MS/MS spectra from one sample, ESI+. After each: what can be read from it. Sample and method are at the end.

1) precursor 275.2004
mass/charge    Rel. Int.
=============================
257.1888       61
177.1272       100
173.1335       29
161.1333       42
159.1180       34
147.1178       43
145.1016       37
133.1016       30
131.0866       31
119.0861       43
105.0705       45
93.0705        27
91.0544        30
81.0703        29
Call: By mass alone: 145.1016 C11H13+, 133.1016 C10H13+, 119.0861 C9H11+, 105.0705 C8H9+, 93.0705 C7H9+, 91.0544 C7H7+, 81.0703 C6H9+. Often a marker: 91.0544 (benzyl or tropylium); isomers are possible. Formula: undetermined. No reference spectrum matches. Retention time: 747 s. CE 32.

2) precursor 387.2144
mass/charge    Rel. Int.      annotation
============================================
387.2159       100            precursor
373.1906       6
369.2089       11
369.1159       5
355.1888       90             C20H28NaO4+ (CH4O lost)
351.1945       8
341.2140       4
323.2020       4
313.1441       3
285.1446       3
205.1218       9              C13H17O2+
183.1014       6              C10H15O3+
169.1024       3
139.1122       3
Call: C21H32NaO5+; most likely C21H32O5 as [M+Na]+. No structure assigned. (p = 0.84). Retention time: 746 s. CE 32.

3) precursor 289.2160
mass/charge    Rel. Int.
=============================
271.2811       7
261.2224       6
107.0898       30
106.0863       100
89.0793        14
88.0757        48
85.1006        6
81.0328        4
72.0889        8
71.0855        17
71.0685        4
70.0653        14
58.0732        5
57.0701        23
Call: By mass alone: 88.0757 C4H10NO+, 85.1006 C6H13+, 71.0855 C5H11+, 70.0653 C4H8N+, 57.0701 C4H9+. Formula: undetermined. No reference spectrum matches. The spectrum may be mixed. Retention time: 747 s. CE 32.

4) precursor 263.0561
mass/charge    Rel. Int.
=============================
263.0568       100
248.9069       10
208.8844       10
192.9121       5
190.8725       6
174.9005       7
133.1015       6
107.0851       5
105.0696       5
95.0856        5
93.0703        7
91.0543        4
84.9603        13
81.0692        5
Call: Reads as inorganic or metal-containing ion. A better scan would help confirm this. (p = 0.78) The spectrum may be mixed. Retention time: 747 s. CE 32.

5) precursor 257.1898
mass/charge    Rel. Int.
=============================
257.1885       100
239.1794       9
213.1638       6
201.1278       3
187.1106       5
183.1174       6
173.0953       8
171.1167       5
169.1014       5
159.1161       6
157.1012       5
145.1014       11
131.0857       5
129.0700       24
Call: Mass differences fit H2O to 239.1794, C4H8 to 201.1278. Ranked ion formulas (unconfirmed): C18H25O+ (77% of fragment height). Assuming C18H25O+: assigned ions: 239.1794 C18H23+, 213.1638 C16H21+, 201.1278 C14H17O+, 183.1174 C14H15+, 173.0953 C12H13O+, 171.1167 C13H15+, 169.1014 C13H13+, 159.1161 C12H15+, 157.1012 C12H13+, 145.1014 C11H13+, 131.0857 C10H11+, 129.0700 C10H9+. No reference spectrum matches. Retention time: 744 s. CE 32.

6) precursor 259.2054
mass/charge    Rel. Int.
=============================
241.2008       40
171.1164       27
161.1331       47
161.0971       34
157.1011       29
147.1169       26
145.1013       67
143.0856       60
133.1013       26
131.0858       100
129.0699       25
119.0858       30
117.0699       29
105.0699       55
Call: Ranked ion formulas (unconfirmed): C18H27O+ (86% of fragment height). Assuming C18H27O+: main product ions: 171.1164 C13H15+, 161.1331 C12H17+, 161.0971 C11H13O+, 157.1011 C12H13+, 147.1169 C11H15+, 145.1013 C11H13+, 143.0856 C11H11+, 133.1013 C10H13+, 131.0858 C10H11+, 129.0699 C10H9+, 119.0858 C9H11+, 117.0699 C9H9+, 105.0699 C8H9+. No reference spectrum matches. Retention time: 745 s. CE 32.

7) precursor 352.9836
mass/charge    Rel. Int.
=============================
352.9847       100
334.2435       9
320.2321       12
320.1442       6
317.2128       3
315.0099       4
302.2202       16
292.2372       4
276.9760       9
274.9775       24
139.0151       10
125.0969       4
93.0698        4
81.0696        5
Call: Reads as inorganic or metal-containing ion. A better scan would help confirm this. (p = 0.78). Retention time: 747 s. CE 32.

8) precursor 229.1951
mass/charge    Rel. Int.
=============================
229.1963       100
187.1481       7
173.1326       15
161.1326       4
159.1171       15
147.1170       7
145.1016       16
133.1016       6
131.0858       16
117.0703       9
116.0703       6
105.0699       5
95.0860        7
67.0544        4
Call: Mass differences fit C3H6 to 187.1481, C4H8 to 173.1326, C5H8 to 161.1326. By mass alone: 173.1326 C13H17+, 161.1326 C12H17+, 159.1171 C12H15+, 147.1170 C11H15+, 145.1016 C11H13+, 133.1016 C10H13+, 131.0858 C10H11+, 117.0703 C9H9+, 105.0699 C8H9+, 95.0860 C7H11+, 67.0544 C5H7+. Formula: undetermined. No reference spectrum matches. Retention time: 746 s. CE 32.

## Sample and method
Organism or sample type: Homo sapiens
MS platform: Thermo Q Exactive HF-X Orbitrap
Study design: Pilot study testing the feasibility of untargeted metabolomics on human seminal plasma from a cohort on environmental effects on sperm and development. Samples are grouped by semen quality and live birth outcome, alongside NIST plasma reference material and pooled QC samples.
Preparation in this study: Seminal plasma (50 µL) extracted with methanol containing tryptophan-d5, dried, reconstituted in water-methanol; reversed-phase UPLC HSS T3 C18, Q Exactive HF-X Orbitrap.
Clinical group: normal semen quality
Birth outcome: Live birth
Material: seminal plasma
This injection: seminal quality: NSQ
Data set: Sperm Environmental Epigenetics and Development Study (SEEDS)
